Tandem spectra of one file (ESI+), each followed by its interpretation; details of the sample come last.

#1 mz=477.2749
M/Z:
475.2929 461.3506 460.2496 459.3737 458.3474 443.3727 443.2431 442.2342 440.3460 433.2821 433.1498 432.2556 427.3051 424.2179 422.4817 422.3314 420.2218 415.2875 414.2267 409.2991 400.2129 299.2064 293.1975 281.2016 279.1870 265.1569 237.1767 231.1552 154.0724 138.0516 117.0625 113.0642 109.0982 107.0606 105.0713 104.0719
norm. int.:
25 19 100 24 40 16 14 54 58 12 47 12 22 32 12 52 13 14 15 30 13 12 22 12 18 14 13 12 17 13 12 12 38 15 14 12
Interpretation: Best ion formula, uncertain: C29H37N2O4+. It comes off at 1290 s.

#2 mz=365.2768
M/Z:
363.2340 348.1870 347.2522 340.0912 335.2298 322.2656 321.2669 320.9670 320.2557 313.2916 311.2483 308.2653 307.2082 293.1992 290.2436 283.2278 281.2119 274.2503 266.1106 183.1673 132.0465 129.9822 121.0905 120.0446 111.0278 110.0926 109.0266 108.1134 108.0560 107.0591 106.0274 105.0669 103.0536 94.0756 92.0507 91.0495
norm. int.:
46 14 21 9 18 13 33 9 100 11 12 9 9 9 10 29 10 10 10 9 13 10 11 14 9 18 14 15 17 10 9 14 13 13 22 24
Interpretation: Losses from the precursor: CH3NO to 320.2557, C2H5NO2 to 290.2436. It comes off at 1292 s.

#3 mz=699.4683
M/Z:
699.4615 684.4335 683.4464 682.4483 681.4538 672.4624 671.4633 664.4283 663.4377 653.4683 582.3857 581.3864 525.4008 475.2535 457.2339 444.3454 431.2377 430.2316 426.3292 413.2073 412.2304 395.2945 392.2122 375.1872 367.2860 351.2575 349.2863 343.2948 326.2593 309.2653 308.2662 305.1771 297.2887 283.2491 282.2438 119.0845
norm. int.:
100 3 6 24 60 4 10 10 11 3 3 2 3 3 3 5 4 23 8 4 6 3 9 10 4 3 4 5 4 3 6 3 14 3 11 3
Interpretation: Losses from the precursor: H2O to 681.4538, H2O + NH3 to 664.4283. Ranked ion formulas (unconfirmed): C37H68N2O8P+ (95% of fragment height). It comes off at 1318 s.

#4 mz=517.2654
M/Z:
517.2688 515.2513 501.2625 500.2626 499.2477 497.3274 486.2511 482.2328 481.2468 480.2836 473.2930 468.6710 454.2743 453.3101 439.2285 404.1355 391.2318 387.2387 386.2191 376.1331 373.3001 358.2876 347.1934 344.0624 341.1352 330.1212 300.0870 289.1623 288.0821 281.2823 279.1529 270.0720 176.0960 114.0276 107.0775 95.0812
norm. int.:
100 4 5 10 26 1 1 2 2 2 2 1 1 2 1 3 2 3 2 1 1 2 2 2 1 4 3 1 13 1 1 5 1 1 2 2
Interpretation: Composition C29H38N2NaO5+; not identified further. This ion alone may not settle the call. It comes off at 1320 s.
Peak formulas, by exact mass: 517.2688 C29H38N2NaO5+ precursor; 391.2318 C23H32N2NaO2+; 300.0870 C16H14NO5+; 288.0821 C13H15NNaO5+; 279.1529 C14H24NaO4+

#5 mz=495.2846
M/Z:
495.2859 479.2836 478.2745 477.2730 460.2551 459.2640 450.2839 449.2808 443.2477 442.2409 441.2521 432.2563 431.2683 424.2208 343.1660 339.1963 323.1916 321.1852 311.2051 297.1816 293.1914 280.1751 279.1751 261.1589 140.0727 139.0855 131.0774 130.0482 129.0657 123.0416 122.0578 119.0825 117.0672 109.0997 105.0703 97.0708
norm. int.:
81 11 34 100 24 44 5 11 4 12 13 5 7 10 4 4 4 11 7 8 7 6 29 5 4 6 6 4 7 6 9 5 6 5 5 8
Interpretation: C29H39N2O5+; most likely C29H38N2O5 as [M+H]+. No structure assigned. It comes off at 1319 s.
Peak formulas, by exact mass: 495.2859 C29H39N2O5+ precursor; 477.2730 C29H37N2O4+ loss of H2O; 459.2640 C29H35N2O3+ loss of 2 H2O; 449.2808 C28H37N2O3+ loss of CH2O2; 443.2477 C25H35N2O5+ loss of C4H4; 441.2521 C29H33N2O2+ loss of 3 H2O; 431.2683 C28H35N2O2+ loss of CH2O2 + H2O; 321.1852 C22H25O2+; 293.1914 C21H25O+; 279.1751 C20H23O+; 261.1589 C15H21N2O2+; 139.0855 C7H11N2O+; 130.0482 C5H8NO3+; 129.0657 C5H9N2O2+; 122.0578 C7H8NO+; 119.0825 C4H11N2O2+; 109.0997 C8H13+; 105.0703 C8H9+

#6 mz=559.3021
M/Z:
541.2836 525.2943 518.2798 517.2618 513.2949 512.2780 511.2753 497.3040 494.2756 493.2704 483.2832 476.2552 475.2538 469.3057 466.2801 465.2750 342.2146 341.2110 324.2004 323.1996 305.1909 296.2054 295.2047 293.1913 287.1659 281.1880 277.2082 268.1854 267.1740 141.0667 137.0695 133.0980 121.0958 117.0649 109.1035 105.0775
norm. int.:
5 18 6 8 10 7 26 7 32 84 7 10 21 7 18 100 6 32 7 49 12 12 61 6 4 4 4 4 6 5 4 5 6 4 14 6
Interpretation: Ranked ion formulas (unconfirmed): C30H43N2O8+ (96% of fragment height). It comes off at 1329 s.

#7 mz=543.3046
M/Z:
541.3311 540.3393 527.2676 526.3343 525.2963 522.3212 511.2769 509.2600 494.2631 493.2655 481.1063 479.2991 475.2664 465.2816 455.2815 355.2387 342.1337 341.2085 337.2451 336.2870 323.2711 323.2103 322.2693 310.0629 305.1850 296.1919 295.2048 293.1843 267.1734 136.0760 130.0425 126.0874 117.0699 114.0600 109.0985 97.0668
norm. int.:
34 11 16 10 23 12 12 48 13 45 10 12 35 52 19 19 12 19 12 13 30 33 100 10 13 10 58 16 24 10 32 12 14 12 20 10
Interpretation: Losses from the precursor: CH4O to 511.2769. By mass alone: 117.0699 C9H9+. Ranked ion formulas (unconfirmed): C30H43N2O7+ (85% of fragment height); C28H44N2NaO7+ (90% of fragment height). It comes off at 1301 s.

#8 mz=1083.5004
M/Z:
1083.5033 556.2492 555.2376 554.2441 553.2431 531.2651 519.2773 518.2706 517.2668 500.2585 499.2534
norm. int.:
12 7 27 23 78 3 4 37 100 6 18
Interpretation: C58H78Cl2N4NaO10+; most likely C29H39ClN2O5 as [2M+Na]+. No structure assigned. This ion alone may not settle the call. It comes off at 1287 s.

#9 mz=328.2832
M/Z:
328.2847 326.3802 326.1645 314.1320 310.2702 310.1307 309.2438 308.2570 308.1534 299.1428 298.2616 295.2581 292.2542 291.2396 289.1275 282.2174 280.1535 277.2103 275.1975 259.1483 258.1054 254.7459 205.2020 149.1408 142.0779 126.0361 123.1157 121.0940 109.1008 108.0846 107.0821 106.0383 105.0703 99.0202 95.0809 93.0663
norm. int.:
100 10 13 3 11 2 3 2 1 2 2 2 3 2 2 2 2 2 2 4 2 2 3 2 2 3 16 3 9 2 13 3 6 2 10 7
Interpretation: Best ion formula, uncertain: C19H38NO3+. It comes off at 1326 s.

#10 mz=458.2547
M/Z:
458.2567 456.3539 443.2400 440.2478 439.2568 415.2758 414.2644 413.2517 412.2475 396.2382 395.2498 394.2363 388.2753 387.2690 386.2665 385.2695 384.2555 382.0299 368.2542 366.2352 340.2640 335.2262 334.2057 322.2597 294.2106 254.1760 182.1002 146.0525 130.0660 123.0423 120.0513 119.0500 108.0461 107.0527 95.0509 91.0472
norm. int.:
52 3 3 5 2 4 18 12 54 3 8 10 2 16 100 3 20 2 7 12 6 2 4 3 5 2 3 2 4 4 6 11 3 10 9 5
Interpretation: Best ion formula, uncertain: C26H36NO6+. It comes off at 1328 s.
Peak formulas, by exact mass: 458.2567 C26H36NO6+ precursor; 414.2644 C25H36NO4+ loss of CO2; 412.2475 C25H34NO4+ loss of CH2O2; 394.2363 C25H32NO3+ loss of CH2O2 + H2O; 386.2665 C24H36NO3+ loss of C2O3; 384.2555 C24H34NO3+ loss of C2H2O3; 340.2640 C23H34NO+; 130.0660 C9H8N+; 123.0423 C7H7O2+; 119.0500 C8H7O+

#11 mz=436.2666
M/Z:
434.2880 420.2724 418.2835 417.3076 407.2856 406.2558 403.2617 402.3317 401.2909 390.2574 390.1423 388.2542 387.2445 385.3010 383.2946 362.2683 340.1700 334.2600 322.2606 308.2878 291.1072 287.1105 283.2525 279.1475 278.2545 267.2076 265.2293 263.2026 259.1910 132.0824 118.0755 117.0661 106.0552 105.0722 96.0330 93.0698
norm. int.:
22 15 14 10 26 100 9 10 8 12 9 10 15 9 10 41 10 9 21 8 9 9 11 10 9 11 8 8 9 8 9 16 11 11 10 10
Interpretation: Losses from the precursor: CH2O to 406.2558, CH2O2 to 390.2574. By mass alone: 93.0698 C7H9+. It comes off at 1324 s.

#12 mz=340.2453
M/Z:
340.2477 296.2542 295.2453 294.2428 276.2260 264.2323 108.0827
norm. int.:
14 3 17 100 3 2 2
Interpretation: Ranked ion formulas (unconfirmed): C19H34NO4+ (67% of fragment height). It comes off at 1293 s.

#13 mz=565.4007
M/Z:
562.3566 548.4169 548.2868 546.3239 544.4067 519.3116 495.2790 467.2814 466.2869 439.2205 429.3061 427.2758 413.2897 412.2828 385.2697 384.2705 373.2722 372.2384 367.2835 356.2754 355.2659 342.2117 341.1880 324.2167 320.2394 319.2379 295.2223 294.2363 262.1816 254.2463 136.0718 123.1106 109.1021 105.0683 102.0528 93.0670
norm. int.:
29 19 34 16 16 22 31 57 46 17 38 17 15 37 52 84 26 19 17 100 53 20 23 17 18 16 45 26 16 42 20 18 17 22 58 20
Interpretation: By mass alone: 109.1021 C8H13+, 102.0528 C4H8NO2+. It comes off at 1330 s.

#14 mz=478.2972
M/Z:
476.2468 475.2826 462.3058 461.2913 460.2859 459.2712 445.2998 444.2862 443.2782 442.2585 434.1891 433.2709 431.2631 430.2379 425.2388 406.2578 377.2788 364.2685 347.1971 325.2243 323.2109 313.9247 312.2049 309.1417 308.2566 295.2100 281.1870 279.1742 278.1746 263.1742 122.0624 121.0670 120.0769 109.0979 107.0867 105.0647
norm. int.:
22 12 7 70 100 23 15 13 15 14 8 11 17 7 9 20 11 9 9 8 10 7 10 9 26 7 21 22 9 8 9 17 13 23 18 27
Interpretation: Losses from the precursor: H2O to 460.2859, CH3NO to 433.2709. By mass alone: 107.0867 C8H11+. It comes off at 1319 s.

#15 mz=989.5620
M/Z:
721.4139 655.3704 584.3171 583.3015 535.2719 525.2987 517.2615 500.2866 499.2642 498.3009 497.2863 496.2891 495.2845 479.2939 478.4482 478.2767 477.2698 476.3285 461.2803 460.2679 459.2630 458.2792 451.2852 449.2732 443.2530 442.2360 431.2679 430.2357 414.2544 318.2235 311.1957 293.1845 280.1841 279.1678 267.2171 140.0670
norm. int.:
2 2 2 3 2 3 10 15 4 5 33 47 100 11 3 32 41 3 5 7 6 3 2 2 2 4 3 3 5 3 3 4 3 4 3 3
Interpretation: Best ion formula, uncertain: C58H77N4O10+. It comes off at 1322 s.

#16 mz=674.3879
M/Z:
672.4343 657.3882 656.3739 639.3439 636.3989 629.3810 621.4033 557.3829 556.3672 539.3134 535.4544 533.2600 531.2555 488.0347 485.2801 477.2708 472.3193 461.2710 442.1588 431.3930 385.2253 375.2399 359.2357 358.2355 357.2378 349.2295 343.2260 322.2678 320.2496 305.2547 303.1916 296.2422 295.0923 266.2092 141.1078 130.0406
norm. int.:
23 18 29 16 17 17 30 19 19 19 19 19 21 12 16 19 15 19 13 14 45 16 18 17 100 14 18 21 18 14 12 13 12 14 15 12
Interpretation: Losses from the precursor: H2O to 656.3739, H2O + NH3 to 639.3439. Ranked ion formulas (unconfirmed): C35H57NNaO10+ (91% of fragment height). It comes off at 1288 s.

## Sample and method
Sample origin: Bacillus subtilis
MS platform: micrOTOF-Q II
This injection: method: C18 reverse phase, ESI positive, micrOTOF-Q II; medium: A1 liquid medium; insecticidal activity class: C; extract: ethyl acetate; material: bacterial culture extract
Data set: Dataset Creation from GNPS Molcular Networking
